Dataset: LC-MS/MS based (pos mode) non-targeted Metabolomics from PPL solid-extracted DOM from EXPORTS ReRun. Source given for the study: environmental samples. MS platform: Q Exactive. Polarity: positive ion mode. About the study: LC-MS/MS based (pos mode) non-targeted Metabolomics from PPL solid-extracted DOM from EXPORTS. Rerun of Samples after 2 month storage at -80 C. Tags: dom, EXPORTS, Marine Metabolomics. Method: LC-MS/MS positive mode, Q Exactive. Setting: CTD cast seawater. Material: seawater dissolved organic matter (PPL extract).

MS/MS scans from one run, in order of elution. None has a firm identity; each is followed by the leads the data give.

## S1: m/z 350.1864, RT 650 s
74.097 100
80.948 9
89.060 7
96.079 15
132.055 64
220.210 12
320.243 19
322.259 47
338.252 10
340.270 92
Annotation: Small ions: 89.060 C4H9O2+, 74.097 C4H12N+.

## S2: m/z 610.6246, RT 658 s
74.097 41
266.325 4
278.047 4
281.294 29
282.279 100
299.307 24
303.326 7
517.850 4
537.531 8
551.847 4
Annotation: Small ions: 74.097 C4H12N+. Ranked ion formulas (unconfirmed): C38H80N3O2+ (score 0.45, explains 47%).

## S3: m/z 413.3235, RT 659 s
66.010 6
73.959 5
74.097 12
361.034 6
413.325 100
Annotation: The ion is C22H46NaO5+. Another ion of the same compound would help confirm this.

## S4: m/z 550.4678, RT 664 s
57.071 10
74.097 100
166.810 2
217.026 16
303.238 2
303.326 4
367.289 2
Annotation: Small ions: 74.097 C4H12N+. Ranked ion formulas (unconfirmed): C30H64NO7+ (score 0.51, explains 43%).

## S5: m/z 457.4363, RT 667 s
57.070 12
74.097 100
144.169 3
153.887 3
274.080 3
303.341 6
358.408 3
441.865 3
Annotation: Ranked ion formulas (unconfirmed): C27H57N2O3+ (score 0.65, explains 55%). Top candidate: [M+H]+ of C27H56N2O3. Under C27H57N2O3+: fragment formulas: 74.097 C4H12N+, 57.070 C4H9+.

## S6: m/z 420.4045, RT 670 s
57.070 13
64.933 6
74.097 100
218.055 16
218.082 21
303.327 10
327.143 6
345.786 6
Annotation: Small ions: 74.097 C4H12N+, 57.070 C4H9+.

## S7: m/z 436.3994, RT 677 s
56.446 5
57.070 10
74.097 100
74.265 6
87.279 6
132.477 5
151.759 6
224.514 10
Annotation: The ion is C24H54NO5+. Likely class: Organooxygen compounds. This scan alone may not settle the call.
Peaks: m/z 57.070 C4H9+

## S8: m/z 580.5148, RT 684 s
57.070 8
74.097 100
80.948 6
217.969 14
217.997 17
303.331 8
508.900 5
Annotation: Small ions: 74.097 C4H12N+, 57.070 C4H9+.

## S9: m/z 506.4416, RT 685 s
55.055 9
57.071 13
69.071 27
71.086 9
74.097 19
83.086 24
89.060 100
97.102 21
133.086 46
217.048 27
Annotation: [M+NH4]+ of C28H56O6; a weak lead is CCCCCCCCC=CCCCCCCCCOCCOCCOCCOCCOCCO or something close to it. Likely class: Organooxygen compounds.
Peaks: m/z 55.055 C4H7+; m/z 57.071 C4H9+; m/z 69.071 C5H9+; m/z 71.086 C5H11+; m/z 83.086 C6H11+; m/z 97.102 C7H13+
Chance of each structure for C28H56O6 [M+NH4]+: CCCCCCCCC=CCCCCCCCCOCCOCCOCCOCCOCCO 60%; other 40%

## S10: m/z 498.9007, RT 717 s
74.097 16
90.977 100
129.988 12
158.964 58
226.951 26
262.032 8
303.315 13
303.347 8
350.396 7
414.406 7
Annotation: Reads as salt cluster ion (C7H3O10F6Na6+).

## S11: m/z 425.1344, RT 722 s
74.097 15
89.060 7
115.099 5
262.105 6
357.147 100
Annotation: Small ions: 89.060 C4H9O2+, 74.097 C4H12N+.

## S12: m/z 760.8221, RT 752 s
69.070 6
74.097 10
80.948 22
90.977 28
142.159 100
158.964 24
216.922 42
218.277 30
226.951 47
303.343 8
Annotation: Small ions: 142.159 C9H20N+, 74.097 C4H12N+, 69.070 C5H9+.

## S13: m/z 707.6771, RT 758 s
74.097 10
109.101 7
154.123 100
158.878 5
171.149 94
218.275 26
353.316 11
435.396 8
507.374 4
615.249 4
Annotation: Small ions: 171.149 C9H19N2O+, 154.123 C9H16NO+, 109.101 C8H13+, 74.097 C4H12N+. Ranked ion formulas (unconfirmed): C43H87N4O3+ (score 0.11, explains 66%).

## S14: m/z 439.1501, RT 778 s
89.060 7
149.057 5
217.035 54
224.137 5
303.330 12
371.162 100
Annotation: Ranked ion formulas (unconfirmed): C23H23N2O7+ (score 0.78, explains 80%). Top candidate: [M+H]+ of C23H22N2O7. Under C23H23N2O7+: main product ions: 217.035 C8H9O7+, 149.057 C4H9N2O4+, 89.060 C4H9O2+.

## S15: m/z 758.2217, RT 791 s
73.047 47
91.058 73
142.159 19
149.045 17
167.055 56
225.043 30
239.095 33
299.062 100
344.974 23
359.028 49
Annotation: Reads as siloxane background ion.

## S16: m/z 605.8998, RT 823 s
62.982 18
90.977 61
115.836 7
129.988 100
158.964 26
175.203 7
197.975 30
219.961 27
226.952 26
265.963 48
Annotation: Reads as inorganic or metal-containing ion.

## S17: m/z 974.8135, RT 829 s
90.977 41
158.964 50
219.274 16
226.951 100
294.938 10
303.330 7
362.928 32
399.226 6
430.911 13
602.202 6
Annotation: Reads as salt cluster ion (C14H10O24F6Na13+).

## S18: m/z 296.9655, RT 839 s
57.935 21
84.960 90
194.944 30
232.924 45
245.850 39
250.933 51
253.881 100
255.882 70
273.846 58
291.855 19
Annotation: Reads as inorganic or metal-containing ion.

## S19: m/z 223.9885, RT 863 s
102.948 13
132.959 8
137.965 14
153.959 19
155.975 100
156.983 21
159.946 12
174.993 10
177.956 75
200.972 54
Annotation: Reads as inorganic or metal-containing ion.

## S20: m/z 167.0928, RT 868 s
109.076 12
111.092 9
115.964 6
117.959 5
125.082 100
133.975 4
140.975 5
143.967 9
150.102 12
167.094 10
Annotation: Likely formula C7H10N4O ([M+H]+, ion C7H11N4O+). Likely class: Organonitrogen compounds.
Peaks: m/z 109.076 C6H9N2+ (CH2N2O lost); m/z 111.092 C6H11N2+ (CN2O lost); m/z 125.082 C5H9N4+ (C2H2O lost); m/z 167.094 C7H11N4O+ precursor
Chance of each structure for C7H10N4O [M+H]+: CC(=O)Nc1nc(C)nc(C)n1 (in silico) 6%; CC(=O)Nc1nnc(C)c(C)n1 (in silico) 5%; N-[6-(methylamino)pyrimidin-4-yl]acetamide, CNc1cc(NC(C)=O)ncn1 4%; other 85%

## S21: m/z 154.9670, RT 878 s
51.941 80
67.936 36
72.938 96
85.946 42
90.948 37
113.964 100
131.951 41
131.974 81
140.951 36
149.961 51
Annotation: Reads as inorganic or metal-containing ion.

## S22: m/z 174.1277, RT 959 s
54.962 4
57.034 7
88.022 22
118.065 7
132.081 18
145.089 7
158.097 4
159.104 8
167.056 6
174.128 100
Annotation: [M+H]+ of C12H15N; best candidate, uncertain: 2,2,4-Trimethyl-1,2-dihydroquinoline, CC1=CC(C)(C)Nc2ccccc21.
